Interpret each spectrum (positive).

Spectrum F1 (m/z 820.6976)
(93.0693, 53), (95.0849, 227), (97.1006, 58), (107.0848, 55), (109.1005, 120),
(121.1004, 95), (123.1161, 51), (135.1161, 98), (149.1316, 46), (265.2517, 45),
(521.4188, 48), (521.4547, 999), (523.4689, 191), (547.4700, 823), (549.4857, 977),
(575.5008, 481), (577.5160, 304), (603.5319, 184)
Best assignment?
Ion formula probably C50H94NO7+. A better scan would help confirm this. The spectrum may be mixed. It comes off at 1.6 min. Energy setting: 35.
Fragment ions: 93.0693 C7H9+; 95.0849 C7H11+; 97.1006 C7H13+; 107.0848 C8H11+; 109.1005 C8H13+; 121.1004 C9H13+; 123.1161 C9H15+; 135.1161 C10H15+; 149.1316 C11H17+; 265.2517 C18H33O+; 521.4188 C32H57O5+; 521.4547 C33H61O4+; 523.4689 C33H63O4+; 547.4700 C35H63O4+; 549.4857 C35H65O4+; 575.5008 C37H67O4+; 577.5160 C37H69O4+; 603.5319 C39H71O4+

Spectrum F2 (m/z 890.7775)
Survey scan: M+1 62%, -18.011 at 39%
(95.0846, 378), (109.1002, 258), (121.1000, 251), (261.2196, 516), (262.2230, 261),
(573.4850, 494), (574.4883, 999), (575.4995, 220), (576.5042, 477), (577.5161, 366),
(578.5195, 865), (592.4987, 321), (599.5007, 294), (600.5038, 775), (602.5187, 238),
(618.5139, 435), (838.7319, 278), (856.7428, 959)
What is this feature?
Ion formula C55H104NO7+; adduct and structure open. It comes off at 1.6 min. Energy setting: 35.

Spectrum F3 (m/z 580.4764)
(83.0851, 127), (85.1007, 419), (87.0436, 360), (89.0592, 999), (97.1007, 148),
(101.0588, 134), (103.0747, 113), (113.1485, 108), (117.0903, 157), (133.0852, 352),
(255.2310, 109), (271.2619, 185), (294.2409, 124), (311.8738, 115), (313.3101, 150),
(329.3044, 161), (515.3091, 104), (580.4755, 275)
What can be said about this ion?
Ion formula probably C31H66NO8+. The spectrum may be mixed. It comes off at 1.6 min. Energy setting: 35.
Chance of each structure for C31H62O8 [M+NH4]+: 0.08 CCCCCCCCCCCCCCCCOCCOCCOCCOCCOCCOCCOCC1CO1 (in silico); 0.07 CCCCCCCCCCCCCCCCOCCOCCOCC1COCCOCCOCCOCCO1 (in silico); 0.85 other
Fragment ions: 83.0851 C6H11+; 85.1007 C6H13+; 87.0436 C4H7O2+; 97.1007 C7H13+; 101.0588 C5H9O2+; 103.0747 C5H11O2+; 117.0903 C6H13O2+; 255.2310 C16H31O2+; 271.2619 C17H35O2+; 294.2409 C18H32NO2+; 580.4755 precursor

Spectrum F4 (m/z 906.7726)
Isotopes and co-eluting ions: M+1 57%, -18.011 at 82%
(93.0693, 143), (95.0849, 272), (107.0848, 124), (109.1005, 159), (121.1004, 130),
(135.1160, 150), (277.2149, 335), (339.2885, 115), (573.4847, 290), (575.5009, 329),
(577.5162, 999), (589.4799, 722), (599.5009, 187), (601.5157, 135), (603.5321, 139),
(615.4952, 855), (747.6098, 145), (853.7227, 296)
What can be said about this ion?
Ion formula probably C55H104NO8+. It comes off at 1.6 min. Energy setting: 35.
Fragment ions: 93.0693 C7H9+; 95.0849 C7H11+; 107.0848 C8H11+; 109.1005 C8H13+; 121.1004 C9H13+; 135.1160 C10H15+; 277.2149 C18H29O2+; 339.2885 C21H39O3+; 573.4847 C37H65O4+; 575.5009 C37H67O4+; 577.5162 C37H69O4+; 589.4799 C37H65O5+; 601.5157 C39H69O4+; 603.5321 C39H71O4+; 747.6098 C46H83O7+; 853.7227 C55H97O6+ (2 H2O + NH3 lost)

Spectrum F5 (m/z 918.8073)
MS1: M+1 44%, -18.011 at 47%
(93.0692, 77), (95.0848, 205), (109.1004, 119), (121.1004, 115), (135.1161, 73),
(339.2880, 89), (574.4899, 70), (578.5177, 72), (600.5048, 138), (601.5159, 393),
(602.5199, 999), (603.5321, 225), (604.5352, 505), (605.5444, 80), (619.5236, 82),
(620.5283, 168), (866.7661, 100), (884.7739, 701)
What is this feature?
Ion formula C57H108NO7+; adduct and structure open. It comes off at 1.6 min. Energy setting: 35.

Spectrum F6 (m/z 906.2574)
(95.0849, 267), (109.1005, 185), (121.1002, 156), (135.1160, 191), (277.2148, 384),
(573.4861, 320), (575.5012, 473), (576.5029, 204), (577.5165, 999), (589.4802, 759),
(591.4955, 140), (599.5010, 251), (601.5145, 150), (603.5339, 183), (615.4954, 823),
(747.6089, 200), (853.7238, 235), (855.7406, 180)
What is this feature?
Reads as siloxane background ion. A better scan would help confirm this. It comes off at 1.6 min. Energy setting: 35.

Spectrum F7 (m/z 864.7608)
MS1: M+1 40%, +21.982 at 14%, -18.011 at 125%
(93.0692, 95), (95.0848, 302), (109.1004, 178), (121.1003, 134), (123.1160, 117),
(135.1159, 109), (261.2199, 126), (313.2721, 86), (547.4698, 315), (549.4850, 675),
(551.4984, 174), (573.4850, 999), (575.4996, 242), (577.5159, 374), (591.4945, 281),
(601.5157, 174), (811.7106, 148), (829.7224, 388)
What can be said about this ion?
Ion formula C53H102NO7+; adduct and structure open. It comes off at 1.6 min. Energy setting: 35.
Fragment ions: 93.0692 C7H9+; 95.0848 C7H11+; 109.1004 C8H13+; 121.1003 C9H13+; 123.1160 C9H15+; 135.1159 C10H15+; 261.2199 C18H29O+; 313.2721 C19H37O3+; 547.4698 C35H63O4+; 549.4850 C35H65O4+; 575.4996 C37H67O4+; 577.5159 C37H69O4+; 591.4945 C37H67O5+; 811.7106 C53H95O5+ (2 H2O + NH3 lost); 829.7224 C53H97O6+ (H2O + NH3 lost)

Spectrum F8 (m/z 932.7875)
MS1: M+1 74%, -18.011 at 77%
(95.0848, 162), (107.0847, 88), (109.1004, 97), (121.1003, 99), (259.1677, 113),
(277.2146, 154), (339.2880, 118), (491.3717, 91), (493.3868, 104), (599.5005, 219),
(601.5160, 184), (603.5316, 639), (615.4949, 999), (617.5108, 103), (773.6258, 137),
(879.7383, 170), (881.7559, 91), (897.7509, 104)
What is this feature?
C57H106NO8+; most likely C57H102O8 as [M+NH4]+. No structure assigned. Likely class: Glycerolipids. It comes off at 1.6 min. Energy setting: 35.
Fragment ions: 95.0848 C7H11+; 107.0847 C8H11+; 109.1004 C8H13+; 121.1003 C9H13+; 259.1677 C17H23O2+; 277.2146 C18H29O2+; 339.2880 C21H39O3+; 491.3717 C30H51O5+; 493.3868 C30H53O5+; 599.5005 C39H67O4+; 601.5160 C39H69O4+; 603.5316 C39H71O4+; 615.4949 C39H67O5+; 617.5108 C39H69O5+; 773.6258 C48H85O7+; 879.7383 C57H99O6+ (2 H2O + NH3 lost); 897.7509 C57H101O7+ (H2O + NH3 lost)

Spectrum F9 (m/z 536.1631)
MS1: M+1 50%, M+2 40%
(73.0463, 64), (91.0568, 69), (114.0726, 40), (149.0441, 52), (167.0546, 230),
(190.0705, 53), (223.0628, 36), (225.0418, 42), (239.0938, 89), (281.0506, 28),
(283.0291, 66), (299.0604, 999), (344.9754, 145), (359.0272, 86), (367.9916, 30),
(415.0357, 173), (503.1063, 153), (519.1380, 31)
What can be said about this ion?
Reads as siloxane background ion. It comes off at 1.7 min. Energy setting: 35.

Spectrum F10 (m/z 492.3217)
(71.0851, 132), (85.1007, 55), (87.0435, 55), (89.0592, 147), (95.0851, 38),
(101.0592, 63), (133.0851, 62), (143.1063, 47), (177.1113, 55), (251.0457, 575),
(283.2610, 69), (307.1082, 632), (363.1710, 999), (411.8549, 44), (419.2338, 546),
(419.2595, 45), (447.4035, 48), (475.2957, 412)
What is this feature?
[M+NH4]+ of C28H43O4P; best candidate, uncertain: bis(2,4-ditert-butylphenyl) hydrogen phosphate, CC(C)(C)c1ccc(OP(=O)(O)Oc2ccc(C(C)(C)C)cc2C(C)(C)C)c(C(C)(C)C)c1. Likely class: Organic phosphoric acids and derivatives. The spectrum may be mixed. It comes off at 1.7 min. Energy setting: 35.
Chance of each structure for C28H43O4P [M+NH4]+: 0.61 bis(2,4-ditert-butylphenyl) hydrogen phosphate, CC(C)(C)c1ccc(OP(=O)(O)Oc2ccc(C(C)(C)C)cc2C(C)(C)C)c(C(C)(C)C)c1; 0.04 bis(2,6-ditert-butylphenyl) hydrogen phosphate, CC(C)(C)c1cccc(C(C)(C)C)c1OP(=O)(O)Oc1c(C(C)(C)C)cccc1C(C)(C)C; 0.03 bis(3,5-ditert-butylphenyl) hydrogen phosphate, CC(C)(C)c1cc(OP(=O)(O)Oc2cc(C(C)(C)C)cc(C(C)(C)C)c2)cc(C(C)(C)C)c1; 0.32 other
Fragment ions: 71.0851 C5H11+; 85.1007 C6H13+; 251.0457 C12H12O4P+; 307.1082 C16H20O4P+; 363.1710 C20H28O4P+; 475.2957 C28H44O4P+ (NH3 lost)

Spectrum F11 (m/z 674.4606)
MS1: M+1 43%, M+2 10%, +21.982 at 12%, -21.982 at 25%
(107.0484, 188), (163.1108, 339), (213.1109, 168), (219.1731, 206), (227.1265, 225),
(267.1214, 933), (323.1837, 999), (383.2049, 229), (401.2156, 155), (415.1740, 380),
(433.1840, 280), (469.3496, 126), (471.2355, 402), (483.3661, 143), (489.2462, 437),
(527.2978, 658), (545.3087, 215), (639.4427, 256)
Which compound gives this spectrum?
[M+NH4]+ of C39H60O8; best candidate, uncertain: CC(C)(C)c1cc(CCC(=O)OCC(CO)(CO)COC(=O)CCc2cc(C(C)(C)C)c(O)c(C(C)(C)C)c2)cc(C(C)(C)C)c1O. Likely class: Benzene and substituted derivatives. It comes off at 1.7 min. Energy setting: 35.
Chance of each structure for C39H60O8 [M+NH4]+: 0.56 CC(C)(C)c1cc(CCC(=O)OCC(CO)(CO)COC(=O)CCc2cc(C(C)(C)C)c(O)c(C(C)(C)C)c2)cc(C(C)(C)C)c1O; 0.44 other
Fragment ions: 107.0484 C7H7O+; 163.1108 C11H15O+; 213.1109 C11H17O4+; 219.1731 C15H23O+; 227.1265 C12H19O4+; 267.1214 C14H19O5+; 323.1837 C18H27O5+; 383.2049 C20H31O7+; 401.2156 C20H33O8+; 433.1840 C23H29O8+; 469.3496 C27H49O6+; 483.3661 C28H51O6+; 489.2462 C27H37O8+; 545.3087 C31H45O8+

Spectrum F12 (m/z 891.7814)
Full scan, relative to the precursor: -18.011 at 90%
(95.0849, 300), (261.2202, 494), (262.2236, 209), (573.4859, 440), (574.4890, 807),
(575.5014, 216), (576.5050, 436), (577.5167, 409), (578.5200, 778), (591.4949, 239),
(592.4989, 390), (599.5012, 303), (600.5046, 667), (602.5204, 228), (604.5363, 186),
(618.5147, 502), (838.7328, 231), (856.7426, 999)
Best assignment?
Ion formula C55H104NO7+; adduct and structure open. What was isolated is the M+1 isotope of that ion. It comes off at 1.7 min. Energy setting: 35.

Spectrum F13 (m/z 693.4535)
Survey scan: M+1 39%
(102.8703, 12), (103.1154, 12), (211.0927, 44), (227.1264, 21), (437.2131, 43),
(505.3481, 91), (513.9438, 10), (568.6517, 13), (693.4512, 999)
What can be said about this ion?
Ion formula probably C37H66NaO10+. It comes off at 1.7 min. Energy setting: 35.
Fragment ions: 211.0927 C9H16NaO4+; 227.1264 C12H19O4+; 437.2131 C21H34NaO8+; 693.4512 precursor

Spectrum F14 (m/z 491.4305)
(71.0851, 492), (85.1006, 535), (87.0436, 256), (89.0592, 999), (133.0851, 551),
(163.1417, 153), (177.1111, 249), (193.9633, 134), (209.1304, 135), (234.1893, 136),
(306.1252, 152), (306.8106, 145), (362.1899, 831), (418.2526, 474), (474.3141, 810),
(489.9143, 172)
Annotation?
Tentatively 2-[2-[2-[2-(2-octadecoxyethoxy)ethoxy]ethoxy]ethoxy]ethanol, CCCCCCCCCCCCCCCCCCOCCOCCOCCOCCOCCO or a related isomer (C28H58O6, [M+H]+). The spectrum may be mixed. It comes off at 1.7 min. Energy setting: 35.

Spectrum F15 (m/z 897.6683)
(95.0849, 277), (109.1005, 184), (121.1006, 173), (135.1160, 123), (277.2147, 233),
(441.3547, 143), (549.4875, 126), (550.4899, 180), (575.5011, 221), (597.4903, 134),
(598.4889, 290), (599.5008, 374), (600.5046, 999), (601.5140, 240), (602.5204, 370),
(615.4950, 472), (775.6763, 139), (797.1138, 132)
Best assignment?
No annotation. It comes off at 1.7 min. Energy setting: 35.

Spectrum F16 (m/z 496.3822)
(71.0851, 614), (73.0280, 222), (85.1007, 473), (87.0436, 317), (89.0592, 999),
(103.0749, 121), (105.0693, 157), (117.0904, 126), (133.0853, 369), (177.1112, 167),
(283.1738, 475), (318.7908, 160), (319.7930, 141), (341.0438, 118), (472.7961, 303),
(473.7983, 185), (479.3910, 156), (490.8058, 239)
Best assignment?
C25H54NO8+; most likely C25H50O8 as [M+NH4]+. No structure assigned. It comes off at 1.7 min. Energy setting: 35.
Chance of each structure for C25H50O8 [M+NH4]+: 0.16 CCCCCCCCCCCCC(=O)OCCOCCOCCOCCOCCOCCO (in silico); 0.07 CCCCCCCCCCCCOCCOCCOCCOCCOCCOCCC(=O)O; 0.77 other
Fragment ions: 71.0851 C5H11+; 73.0280 C3H5O2+; 85.1007 C6H13+; 87.0436 C4H7O2+; 89.0592 C4H9O2+; 103.0749 C5H11O2+; 105.0693 C8H9+; 117.0904 C6H13O2+; 133.0853 C6H13O3+; 177.1112 C8H17O4+; 283.1738 C12H27O7+

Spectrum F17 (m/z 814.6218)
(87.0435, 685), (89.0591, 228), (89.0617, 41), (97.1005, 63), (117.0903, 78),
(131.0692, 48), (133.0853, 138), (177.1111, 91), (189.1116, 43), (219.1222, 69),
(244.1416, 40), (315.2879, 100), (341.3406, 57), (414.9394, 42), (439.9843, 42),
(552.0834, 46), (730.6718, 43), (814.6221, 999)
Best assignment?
Ion formula probably C42H88NO13+. It comes off at 1.7 min. Energy setting: 35.
Fragment ions: 87.0435 C4H7O2+; 89.0591 C4H9O2+; 97.1005 C7H13+; 117.0903 C6H13O2+; 131.0692 C6H11O3+; 133.0853 C6H13O3+; 177.1111 C8H17O4+; 189.1116 C9H17O4+; 219.1222 C10H19O5+; 315.2879 C19H39O3+; 341.3406 C22H45O2+; 814.6221 precursor

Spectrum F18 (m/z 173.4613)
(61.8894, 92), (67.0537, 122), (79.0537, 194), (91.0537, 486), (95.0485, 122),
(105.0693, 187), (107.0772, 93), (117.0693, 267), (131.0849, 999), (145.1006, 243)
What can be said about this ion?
Unassigned. It comes off at 1.7 min. Energy setting: 35.

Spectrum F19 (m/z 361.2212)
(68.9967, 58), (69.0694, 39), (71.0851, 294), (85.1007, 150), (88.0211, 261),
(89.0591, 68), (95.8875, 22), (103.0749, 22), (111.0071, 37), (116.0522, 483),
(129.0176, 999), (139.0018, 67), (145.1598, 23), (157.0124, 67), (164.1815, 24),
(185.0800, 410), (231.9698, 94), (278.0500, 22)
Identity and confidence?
Tentatively Tributyl citrate, CCCCOC(=O)CC(O)(CC(=O)OCCCC)C(=O)OCCCC or a related isomer (C18H32O7, [M+H]+). Likely class: Carboxylic acids and derivatives. The spectrum may be mixed. It comes off at 1.7 min. Energy setting: 35.
Chance of each structure for C18H32O7 [M+H]+: 0.45 Tributyl citrate, CCCCOC(=O)CC(O)(CC(=O)OCCCC)C(=O)OCCCC; 0.10 tris(2-methylpropyl) 2-hydroxypropane-1,2,3-tricarboxylate, CC(C)COC(=O)CC(O)(CC(=O)OCC(C)C)C(=O)OCC(C)C; 0.08 CCCCCCCCOC(=O)CC(O)(CC(=O)OCCCC)C(=O)O; 0.07 2-(2-dodecoxy-2-oxoethyl)-2-hydroxybutanedioic acid, CCCCCCCCCCCCOC(=O)CC(O)(CC(=O)O)C(=O)O; 0.30 other
Fragment ions: 68.9967 C3HO2+; 71.0851 C5H11+; 85.1007 C6H13+; 89.0591 C4H9O2+; 129.0176 C5H5O4+; 157.0124 C6H5O5+; 185.0800 C9H13O4+

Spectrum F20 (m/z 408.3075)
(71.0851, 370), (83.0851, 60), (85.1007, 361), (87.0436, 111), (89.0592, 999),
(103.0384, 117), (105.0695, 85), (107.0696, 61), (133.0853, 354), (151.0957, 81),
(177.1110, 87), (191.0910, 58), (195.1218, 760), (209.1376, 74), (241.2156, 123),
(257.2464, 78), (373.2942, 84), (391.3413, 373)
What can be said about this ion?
Unknown. It comes off at 1.7 min. Energy setting: 35.

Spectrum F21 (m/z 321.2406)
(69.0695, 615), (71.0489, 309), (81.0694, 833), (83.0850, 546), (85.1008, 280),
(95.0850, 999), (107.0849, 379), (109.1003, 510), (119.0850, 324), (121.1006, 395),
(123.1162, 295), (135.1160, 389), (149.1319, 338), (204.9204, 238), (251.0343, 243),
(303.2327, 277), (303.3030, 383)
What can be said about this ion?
Ion formula C20H33O3+; adduct and structure open. A better scan would help confirm this. The spectrum may be mixed. It comes off at 1.7 min. Energy setting: 35.
Fragment ions: 69.0695 C5H9+; 71.0489 C4H7O+; 81.0694 C6H9+; 83.0850 C6H11+; 85.1008 C6H13+; 95.0850 C7H11+; 107.0849 C8H11+; 109.1003 C8H13+; 119.0850 C9H11+; 121.1006 C9H13+; 123.1162 C9H15+; 135.1160 C10H15+; 149.1319 C11H17+

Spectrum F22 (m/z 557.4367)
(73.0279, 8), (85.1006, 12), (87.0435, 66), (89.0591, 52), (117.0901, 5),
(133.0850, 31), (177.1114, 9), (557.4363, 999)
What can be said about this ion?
Unknown. The spectrum may be mixed. It comes off at 1.7 min. Energy setting: 35.

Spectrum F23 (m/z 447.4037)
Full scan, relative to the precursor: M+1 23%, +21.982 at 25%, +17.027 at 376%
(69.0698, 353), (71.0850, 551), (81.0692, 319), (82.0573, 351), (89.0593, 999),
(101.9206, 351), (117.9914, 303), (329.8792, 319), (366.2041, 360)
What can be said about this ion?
Ion formula probably C26H55O5+. A better scan would help confirm this. It comes off at 1.7 min. Energy setting: 35.
Chance of each structure for C26H54O5 [M+H]+: 0.29 2-[2-[2-(2-octadecoxyethoxy)ethoxy]ethoxy]ethanol, CCCCCCCCCCCCCCCCCCOCCOCCOCCOCCO; 0.71 other
Fragment ions: 69.0698 C5H9+; 71.0850 C5H11+; 81.0692 C6H9+

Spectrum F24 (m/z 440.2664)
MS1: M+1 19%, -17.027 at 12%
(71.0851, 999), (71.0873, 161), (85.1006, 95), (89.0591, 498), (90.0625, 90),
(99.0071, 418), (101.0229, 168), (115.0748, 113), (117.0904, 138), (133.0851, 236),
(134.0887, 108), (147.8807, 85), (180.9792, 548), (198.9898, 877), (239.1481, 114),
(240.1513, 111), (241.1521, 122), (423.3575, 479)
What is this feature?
[M+NH4]+ of C20H38O7S; best candidate, uncertain: Docusate, CCCCC(CC)COC(=O)CC(C(=O)OCC(CC)CCCC)S(=O)(=O)O. Likely class: Fatty Acyls. It comes off at 1.8 min. Energy setting: 35.
Chance of each structure for C20H38O7S [M+NH4]+: 0.55 Docusate, CCCCC(CC)COC(=O)CC(C(=O)OCC(CC)CCCC)S(=O)(=O)O; 0.10 1,4-dioctoxy-1,4-dioxobutane-2-sulfonic acid, CCCCCCCCOC(=O)CC(C(=O)OCCCCCCCC)S(=O)(=O)O; 0.09 1,4-di(octan-3-yloxy)-1,4-dioxobutane-2-sulfonic acid, CCCCCC(CC)OC(=O)CC(C(=O)OC(CC)CCCCC)S(=O)(=O)O; 0.05 1,4-di(octan-2-yloxy)-1,4-dioxobutane-2-sulfonic acid, CCCCCCC(C)OC(=O)CC(C(=O)OC(C)CCCCCC)S(=O)(=O)O; 0.04 4-hexadecoxy-4-oxo-2-sulfobutanoic acid, CCCCCCCCCCCCCCCCOC(=O)CC(C(=O)O)S(=O)(=O)O; 0.17 other
Fragment ions: 71.0851 C5H11+; 85.1006 C6H13+; 89.0591 C4H9O2+; 99.0071 C4H3O3+; 101.0229 C4H5O3+; 115.0748 C6H11O2+; 117.0904 C6H13O2+; 133.0851 C6H13O3+; 180.9792 C4H5O6S+; 198.9898 C4H7O7S+; 239.1481 C10H23O6+

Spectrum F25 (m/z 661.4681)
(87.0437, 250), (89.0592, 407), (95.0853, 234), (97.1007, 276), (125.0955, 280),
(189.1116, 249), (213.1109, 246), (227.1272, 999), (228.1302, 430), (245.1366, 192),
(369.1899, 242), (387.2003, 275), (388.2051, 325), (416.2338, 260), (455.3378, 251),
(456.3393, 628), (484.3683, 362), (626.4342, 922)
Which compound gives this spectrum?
Unknown. It comes off at 1.8 min. Energy setting: 35.

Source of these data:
Organism or sample type: Homo sapiens
MS platform: Obitrap ID-X Tribrid
Study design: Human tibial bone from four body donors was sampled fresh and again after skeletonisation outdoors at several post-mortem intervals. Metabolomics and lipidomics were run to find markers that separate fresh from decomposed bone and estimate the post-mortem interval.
Method: HILIC, positive ESI, metabolomics
Time: 2-10 days (fresh, pre-placement)
Material: tibial bone
Decomposition stage: Fresh
Clinical group: deceased body donor
Project: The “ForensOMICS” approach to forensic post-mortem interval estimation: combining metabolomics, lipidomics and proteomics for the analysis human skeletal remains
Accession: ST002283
